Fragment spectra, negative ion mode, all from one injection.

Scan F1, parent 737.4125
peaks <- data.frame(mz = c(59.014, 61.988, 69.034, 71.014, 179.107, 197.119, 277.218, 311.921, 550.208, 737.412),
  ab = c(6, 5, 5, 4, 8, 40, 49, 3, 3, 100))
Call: Ion C39H61O13-, likely [M-H]- of C39H62O13; structure open. Collision energy 27.5.

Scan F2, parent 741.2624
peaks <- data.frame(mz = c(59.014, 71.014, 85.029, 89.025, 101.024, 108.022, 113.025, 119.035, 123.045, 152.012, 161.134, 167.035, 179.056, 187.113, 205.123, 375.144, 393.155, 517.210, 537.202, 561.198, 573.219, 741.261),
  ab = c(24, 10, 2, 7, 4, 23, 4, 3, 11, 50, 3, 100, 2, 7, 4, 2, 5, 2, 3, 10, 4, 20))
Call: Main product ions: 167.035 C8H7O4-, 59.014 C2H3O2-. Ion C34H45O18-, likely [M-H]- of C34H46O18; structure open. Collision energy 27.5.

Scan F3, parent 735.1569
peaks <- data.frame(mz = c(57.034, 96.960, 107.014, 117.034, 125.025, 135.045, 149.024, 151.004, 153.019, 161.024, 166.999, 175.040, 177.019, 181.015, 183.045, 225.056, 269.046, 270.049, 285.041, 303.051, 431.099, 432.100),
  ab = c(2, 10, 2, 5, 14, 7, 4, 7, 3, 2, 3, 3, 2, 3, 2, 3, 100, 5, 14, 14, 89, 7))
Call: Tentative composition C36H31O17-. Collision energy 27.5.

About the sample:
Study organism: Scutellaria barbata
Mass spectrometer: Q Exactive
Project: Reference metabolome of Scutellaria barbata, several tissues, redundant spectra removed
